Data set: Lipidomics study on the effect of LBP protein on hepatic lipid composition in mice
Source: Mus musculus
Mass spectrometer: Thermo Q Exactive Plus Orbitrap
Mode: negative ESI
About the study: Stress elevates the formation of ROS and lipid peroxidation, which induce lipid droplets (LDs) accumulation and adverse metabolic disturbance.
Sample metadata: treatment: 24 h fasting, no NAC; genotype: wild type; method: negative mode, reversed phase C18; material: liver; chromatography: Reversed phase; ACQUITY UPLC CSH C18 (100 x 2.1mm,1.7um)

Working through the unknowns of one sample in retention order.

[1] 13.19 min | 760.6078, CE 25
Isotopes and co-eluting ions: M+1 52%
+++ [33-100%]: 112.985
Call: Ion formula C44H83NNaO7-; adduct and structure open. This ion alone may not settle the call.

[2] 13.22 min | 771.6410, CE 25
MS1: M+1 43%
+++ [33-100%]: 771.639 [C44H88N2O6P- precursor]
++ [8-33%]: 140.011 [C2H7NO4P-]
+ [0-8%]: 78.958, 123.011, 124.006, 216.132, 301.207, 341.253
Call: Likely formula C44H89N2O6P ([M-H]-, ion C44H88N2O6P-). Class: Organic phosphoric acids and derivatives. Confidence 0.89.

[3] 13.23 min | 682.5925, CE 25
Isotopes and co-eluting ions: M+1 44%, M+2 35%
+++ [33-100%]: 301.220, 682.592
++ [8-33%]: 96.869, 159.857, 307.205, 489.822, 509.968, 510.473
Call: Tentative composition C42H81ClNO3-. This ion alone may not settle the call.

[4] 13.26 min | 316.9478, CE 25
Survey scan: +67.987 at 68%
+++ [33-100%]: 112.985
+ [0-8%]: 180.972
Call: Likely inorganic or metal-containing ion. Confidence 0.80.

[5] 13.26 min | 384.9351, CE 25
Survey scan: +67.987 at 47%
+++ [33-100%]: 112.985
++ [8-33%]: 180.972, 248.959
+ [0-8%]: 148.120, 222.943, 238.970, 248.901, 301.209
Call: Reads as salt cluster ion (C6O6F9Na2-). Confidence 0.96.

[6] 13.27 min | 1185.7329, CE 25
+++ [33-100%]: 152.995 [C3H6O5P-], 279.233 [C18H31O2-], 433.237 [C21H38O7P-], 1185.736 [C63H111O16P2- precursor]
++ [8-33%]: 78.958, 415.225 [C21H36O6P-], 695.468
+ [0-8%]: 79.113, 86.100, 155.802, 163.062, 489.261 [C24H42O8P-], 569.235, 831.466
Call: Likely formula C63H112O16P2 ([M-H]-, ion C63H111O16P2-). Class: Glycerophospholipids. Confidence 0.74.
Candidates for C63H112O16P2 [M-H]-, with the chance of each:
CCCCCC=CCC=CCCCCCCCC(=O)OCC(O)COP(=O)(O)OCC(O)COP(=O)(O)OCC(COC(=O)CCCCCCCC=CCC=CCCCCC)OC(=O)CCCCCCCC=CCC=CCCCCC: 0.43
1,2,2'-trilinoleoyl-,1'-monolysocardiolipin, CCCCCC=CCC=CCCCCCCCC(=O)OCC(COP(=O)(O)OCC(O)COP(=O)(O)OCC(CO)OC(=O)CCCCCCCC=CCC=CCCCCC)OC(=O)CCCCCCCC=CCC=CCCCCC: 0.15
not listed: 0.42

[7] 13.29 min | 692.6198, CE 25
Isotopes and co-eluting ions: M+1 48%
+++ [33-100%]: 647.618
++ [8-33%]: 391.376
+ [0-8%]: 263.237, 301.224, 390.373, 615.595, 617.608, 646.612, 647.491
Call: Tentative composition C43H82NO5-.

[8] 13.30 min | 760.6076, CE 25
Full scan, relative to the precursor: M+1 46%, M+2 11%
+++ [33-100%]: 112.985 [C2H2NaO4-]
+ [0-8%]: 139.006
Call: Tentative composition C44H83NNaO7-. This ion alone may not settle the call. Confidence 0.77.

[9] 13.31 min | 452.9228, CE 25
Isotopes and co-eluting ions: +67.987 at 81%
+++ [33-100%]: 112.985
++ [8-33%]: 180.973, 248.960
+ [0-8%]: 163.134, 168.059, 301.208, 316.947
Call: Likely inorganic or metal-containing ion. Confidence 0.80.

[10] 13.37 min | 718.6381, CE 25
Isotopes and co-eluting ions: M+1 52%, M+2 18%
+++ [33-100%]: 672.629 [C44H82NO3- (loss of CH2O2)]
++ [8-33%]: 416.390 [C28H50NO-]
+ [0-8%]: 96.008 [C4H2NO2-], 96.959, 237.222, 242.943, 263.239, 301.217 [C20H29O2-], 390.373, 640.608, 642.620 [C43H80NO2- (loss of C2H4O3)], 672.494, 672.763, 676.526, 702.537
Call: A weak lead: Cer 44:3;O2, C44H83NO3, [M+HCOO]-. Confidence 0.65.

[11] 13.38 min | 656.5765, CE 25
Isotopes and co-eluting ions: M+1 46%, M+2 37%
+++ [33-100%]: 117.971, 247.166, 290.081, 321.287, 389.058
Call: Ion formula C40H79ClNO3-; adduct and structure open. This ion alone may not settle the call. Some main peaks are unassigned, so the spectrum may be mixed.

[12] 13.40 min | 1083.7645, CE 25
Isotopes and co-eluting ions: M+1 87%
+++ [33-100%]: 279.233 [C18H31O2-], 327.232 [C22H31O2-], 1083.764 [C64H108O11P- precursor]
++ [8-33%]: 206.025, 271.784, 283.268, 301.207, 403.818, 519.659, 535.671
Call: Likely formula C64H109O11P ([M-H]-, ion C64H108O11P-). Class: Glycerophospholipids. Confidence 0.93.
Candidates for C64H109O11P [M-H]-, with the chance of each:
CCC=CCC=CCC=CCC=CCC=CCC=CCCC(=O)OC(COC(=O)CCCCCCCC=CCC=CCCCCC)COP(=O)(O)OCC(CO)OC(=O)CCCCCCCCCCCCCCCCC: 0.30
CCC=CCC=CCC=CCC=CCC=CCC=CCCC(=O)OCC(COP(=O)(O)OCC(CO)OC(=O)CCCCCCCCCCCCCCCCC)OC(=O)CCCCCCCC=CCC=CCCCCC: 0.09
not listed: 0.61

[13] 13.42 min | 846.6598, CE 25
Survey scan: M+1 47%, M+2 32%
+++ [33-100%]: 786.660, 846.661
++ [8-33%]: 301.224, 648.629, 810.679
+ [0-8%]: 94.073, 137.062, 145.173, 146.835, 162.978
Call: Tentative composition C48H93ClNO8-.

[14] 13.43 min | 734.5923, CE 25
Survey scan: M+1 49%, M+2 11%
+++ [33-100%]: 112.985 [C2F3O2-]
+ [0-8%]: 87.008
Call: A weak lead: Cer 40:1;O2, C40H79NO3, [M+CF3COO]-. This ion alone may not settle the call. Confidence 0.58.

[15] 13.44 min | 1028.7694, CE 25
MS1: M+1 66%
+++ [33-100%]: 283.264 [C18H35O2-], 303.233 [C20H31O2-], 1028.771 [C61H107NO9P- precursor]
+ [0-8%]: 259.245, 279.234, 301.210, 402.243, 742.541
Call: Likely formula C61H108NO9P ([M-H]-, ion C61H107NO9P-). Class: Glycerophospholipids. Confidence 0.99.
Candidates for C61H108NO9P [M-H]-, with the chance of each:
CCC=CCC=CCC=CCC=CCCCCCCC(=O)OC(COC(=O)CCCCCCCCCCCCCCCCC)COP(=O)(O)OCCNC(=O)CCCCCCCC=CCC=CCCCCC: 0.30
CCC=CCC=CCC=CCC=CCCCCCCC(=O)OCC(COP(=O)(O)OCCNC(=O)CCCCCCCC=CCC=CCCCCC)OC(=O)CCCCCCCCCCCCCCCCC: 0.12
not listed: 0.58

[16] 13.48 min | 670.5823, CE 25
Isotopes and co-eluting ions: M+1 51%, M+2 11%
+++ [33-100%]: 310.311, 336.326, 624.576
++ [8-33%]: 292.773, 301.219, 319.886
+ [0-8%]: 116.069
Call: Mass differences fit CH2O2 to 624.576. Ranked ion formulas (unconfirmed): C40H80NO4S- 0.25. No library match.

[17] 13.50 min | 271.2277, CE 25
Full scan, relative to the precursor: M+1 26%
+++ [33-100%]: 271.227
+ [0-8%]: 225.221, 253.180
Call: Ion formula C16H31O3-; adduct and structure open. This scan alone may not settle the call.

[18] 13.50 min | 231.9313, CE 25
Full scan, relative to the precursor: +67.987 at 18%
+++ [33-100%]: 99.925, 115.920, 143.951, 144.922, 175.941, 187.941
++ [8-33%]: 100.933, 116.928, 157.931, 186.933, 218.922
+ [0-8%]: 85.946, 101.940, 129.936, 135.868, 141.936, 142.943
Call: Likely inorganic or metal-containing ion. Confidence 0.80.

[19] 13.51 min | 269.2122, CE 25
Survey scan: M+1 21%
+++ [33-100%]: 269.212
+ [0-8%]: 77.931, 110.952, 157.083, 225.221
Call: Tentative composition C16H29O3-.
